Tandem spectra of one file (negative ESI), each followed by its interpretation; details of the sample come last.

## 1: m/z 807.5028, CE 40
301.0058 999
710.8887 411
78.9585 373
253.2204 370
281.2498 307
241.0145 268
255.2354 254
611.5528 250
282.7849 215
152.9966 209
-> Best ion formula, uncertain: C41H76O13P-. Retention time: 9.2 min.

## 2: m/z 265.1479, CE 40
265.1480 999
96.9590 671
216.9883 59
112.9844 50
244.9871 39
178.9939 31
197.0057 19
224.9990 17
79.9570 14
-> Formula candidates: C12H25O4S- 0.39. Retention time: 9.1 min.

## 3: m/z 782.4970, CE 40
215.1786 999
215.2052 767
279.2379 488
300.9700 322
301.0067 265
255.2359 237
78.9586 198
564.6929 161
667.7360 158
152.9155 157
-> Best ion formula, uncertain: C42H73NO10P-. Much of the strong signal is not assigned to this ion. Retention time: 9.1 min.

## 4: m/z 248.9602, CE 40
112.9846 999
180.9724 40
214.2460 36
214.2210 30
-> Reads as inorganic or metal-containing ion. (p = 0.65). Retention time: 9.1 min.

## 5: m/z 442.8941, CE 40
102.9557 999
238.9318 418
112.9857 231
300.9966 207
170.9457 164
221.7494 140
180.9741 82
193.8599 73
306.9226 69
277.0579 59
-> Reads as inorganic or metal-containing ion. (p = 0.80). Retention time: 9.2 min.

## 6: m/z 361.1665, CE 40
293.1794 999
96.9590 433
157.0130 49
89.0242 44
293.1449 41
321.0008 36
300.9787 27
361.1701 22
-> Best ion formula, uncertain: C15H30NaO6S-. Another ion of the same compound would help confirm this. Retention time: 9.2 min.

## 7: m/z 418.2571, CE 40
88.0392 999 C3H6NO2-
350.2703 825
300.9993 173
418.2549 148 precursor
383.3143 28
64.9597 28
333.0728 27
80.9921 26
51.9512 26
120.9606 25
-> Best ion formula, uncertain: C22H37NNaO5-. Another ion of the same compound would help confirm this. (p = 0.60). Retention time: 9.2 min.

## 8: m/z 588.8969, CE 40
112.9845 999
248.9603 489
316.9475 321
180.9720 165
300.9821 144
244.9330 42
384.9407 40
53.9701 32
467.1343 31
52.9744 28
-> Reads as inorganic or metal-containing ion. (p = 0.80). Retention time: 9.2 min.

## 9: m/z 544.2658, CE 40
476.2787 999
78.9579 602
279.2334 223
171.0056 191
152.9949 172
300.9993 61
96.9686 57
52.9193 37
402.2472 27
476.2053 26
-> Best ion formula, uncertain: C24H44NNaO9P-. Another ion of the same compound would help confirm this. Retention time: 9.1 min.

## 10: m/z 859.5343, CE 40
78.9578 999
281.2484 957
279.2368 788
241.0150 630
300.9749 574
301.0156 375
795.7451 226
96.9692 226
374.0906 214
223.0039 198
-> Ion C45H80O13P-, likely [M-H]- of C45H81O13P; structure open. Retention time: 9.2 min.

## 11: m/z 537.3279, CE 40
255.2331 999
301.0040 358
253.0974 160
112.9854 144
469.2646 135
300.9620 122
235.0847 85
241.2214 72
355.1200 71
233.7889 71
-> Best ion formula, uncertain: C26H49O11-. This scan alone may not settle the call. Retention time: 9.2 min.

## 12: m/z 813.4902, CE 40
300.9934 999 C5H11NaO11P-
279.2358 411
710.7991 308
736.0309 204
299.2406 191
365.2390 178
-> Best ion formula, uncertain: C41H75NaO12P-. Another ion of the same compound would help confirm this. (p = 0.53). Retention time: 9.1 min.

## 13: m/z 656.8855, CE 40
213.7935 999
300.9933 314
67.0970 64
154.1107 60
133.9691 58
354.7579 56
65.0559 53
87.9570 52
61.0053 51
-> Reads as inorganic or metal-containing ion. This scan alone may not settle the call. (p = 0.78). Retention time: 9.2 min.

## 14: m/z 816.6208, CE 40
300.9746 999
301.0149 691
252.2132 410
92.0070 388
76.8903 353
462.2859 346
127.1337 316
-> Best ion formula, uncertain: C45H86NO11-. Another ion of the same compound would help confirm this. Much of the strong signal is not assigned to this ion. Retention time: 9.2 min.

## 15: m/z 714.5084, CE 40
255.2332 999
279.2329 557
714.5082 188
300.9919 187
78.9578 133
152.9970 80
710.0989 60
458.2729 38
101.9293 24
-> The ion is C39H73NO8P-. Retention time: 9.2 min.

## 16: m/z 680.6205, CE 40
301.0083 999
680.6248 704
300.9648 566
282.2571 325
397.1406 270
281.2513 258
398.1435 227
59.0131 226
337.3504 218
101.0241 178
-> No annotation. The spectrum may be mixed. Retention time: 9.2 min.

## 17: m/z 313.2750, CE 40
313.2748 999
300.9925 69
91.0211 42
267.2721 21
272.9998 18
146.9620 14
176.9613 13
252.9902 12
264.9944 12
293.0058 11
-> Best ion formula, uncertain: C19H37O3-. Retention time: 9.2 min.

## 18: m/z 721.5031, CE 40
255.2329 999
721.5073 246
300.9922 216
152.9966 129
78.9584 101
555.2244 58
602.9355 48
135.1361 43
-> The ion is C38H74O10P-. This scan alone may not settle the call. Retention time: 9.1 min.

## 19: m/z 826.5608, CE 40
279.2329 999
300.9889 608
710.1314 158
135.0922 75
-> Best ion formula, uncertain: C45H81NO10P-. Retention time: 9.2 min.

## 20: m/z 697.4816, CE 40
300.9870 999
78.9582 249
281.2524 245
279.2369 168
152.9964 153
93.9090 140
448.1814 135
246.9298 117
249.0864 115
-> Best ion formula, uncertain: C39H70O8P-. Much of the strong signal is not assigned to this ion. Retention time: 9.2 min.

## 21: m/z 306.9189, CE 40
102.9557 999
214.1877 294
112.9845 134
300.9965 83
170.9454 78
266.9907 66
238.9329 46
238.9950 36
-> Likely salt cluster ion: C4H4O8ClNa4-. This scan alone may not settle the call. (p = 0.92). Retention time: 9.1 min.

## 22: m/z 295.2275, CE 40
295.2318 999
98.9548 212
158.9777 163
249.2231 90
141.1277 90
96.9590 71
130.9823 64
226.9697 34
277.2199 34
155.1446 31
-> No annotation. Retention time: 9.2 min.

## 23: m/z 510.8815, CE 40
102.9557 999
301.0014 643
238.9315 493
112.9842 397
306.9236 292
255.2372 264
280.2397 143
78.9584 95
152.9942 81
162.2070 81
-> Reads as inorganic or metal-containing ion. (p = 0.80). Retention time: 9.2 min.

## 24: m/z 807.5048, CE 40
300.9958 999 C7H10O11P-
710.4432 235
255.2342 140
78.9583 124 O3P-
-> Ion C41H76O13P-, likely [M-H]- of C41H77O13P; structure open. Class: Glycerophospholipids. This scan alone may not settle the call. (p = 0.77). Retention time: 9.2 min.

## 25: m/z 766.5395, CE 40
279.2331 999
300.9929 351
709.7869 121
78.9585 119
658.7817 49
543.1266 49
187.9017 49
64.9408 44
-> Best ion formula, uncertain: C43H77NO8P-. Retention time: 9.1 min.

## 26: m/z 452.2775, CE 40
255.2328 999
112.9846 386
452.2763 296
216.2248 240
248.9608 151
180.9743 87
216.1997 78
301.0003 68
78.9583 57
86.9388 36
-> The ion is C21H43NO7P-. This scan alone may not settle the call. The spectrum may be mixed. Retention time: 9.2 min.

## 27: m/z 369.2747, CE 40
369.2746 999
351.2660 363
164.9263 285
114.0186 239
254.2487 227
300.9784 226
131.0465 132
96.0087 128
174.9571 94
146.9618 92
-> No confident match or formula. Retention time: 9.1 min.

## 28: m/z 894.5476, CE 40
300.9969 999
710.9009 287
207.7934 163
524.1832 159 C19H36NNaO12P-
161.0659 144
335.9107 129
-> Best ion formula, uncertain: C46H82NNaO12P-. Another ion of the same compound would help confirm this. (p = 0.65). Retention time: 9.2 min.

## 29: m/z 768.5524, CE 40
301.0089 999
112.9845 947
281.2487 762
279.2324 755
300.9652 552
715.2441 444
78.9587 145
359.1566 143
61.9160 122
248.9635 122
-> The ion is C43H79NO8P-. This scan alone may not settle the call. The spectrum may be mixed. Retention time: 9.2 min.

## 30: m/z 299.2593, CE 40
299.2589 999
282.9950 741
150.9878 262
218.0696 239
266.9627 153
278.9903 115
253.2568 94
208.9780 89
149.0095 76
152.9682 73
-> Best ion formula, uncertain: C18H35O3-. Another ion of the same compound would help confirm this. The spectrum may be mixed. Retention time: 9.3 min.

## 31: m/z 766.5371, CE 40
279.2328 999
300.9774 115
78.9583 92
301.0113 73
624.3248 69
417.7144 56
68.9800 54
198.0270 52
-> The ion is C43H77NO8P-. Retention time: 9.2 min.

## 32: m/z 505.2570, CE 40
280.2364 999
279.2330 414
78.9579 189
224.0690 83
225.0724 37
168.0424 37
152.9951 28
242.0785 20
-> Best ion formula, uncertain: C24H42O9P-. The spectrum may be mixed. Retention time: 9.2 min.

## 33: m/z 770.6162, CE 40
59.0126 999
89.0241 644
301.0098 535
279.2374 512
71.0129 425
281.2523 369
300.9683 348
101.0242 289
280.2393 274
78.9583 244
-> Ion C44H84NO9-, likely [M-H]- of C44H85NO9; structure open. Much of the strong signal is not assigned to this ion. The spectrum may be mixed. Retention time: 9.2 min.

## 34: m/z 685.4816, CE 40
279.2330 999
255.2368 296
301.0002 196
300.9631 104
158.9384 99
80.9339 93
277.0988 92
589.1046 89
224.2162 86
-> Best ion formula, uncertain: C38H70O8P-. Retention time: 9.2 min.

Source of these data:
Organism: Triticum aestivum
Acquired on: Thermo Q Exactive HF-X Orbitrap
Material: grain
Method: negative polarity, C18
Strain: Zhoumai 22
Extract: 80% methanol
Sample metadata: sample source: wheat grains; chromatography: Reversed phase; Thermo Hypersil GOLD C18 (100 x 2.1mm, 1.9um)
Dataset: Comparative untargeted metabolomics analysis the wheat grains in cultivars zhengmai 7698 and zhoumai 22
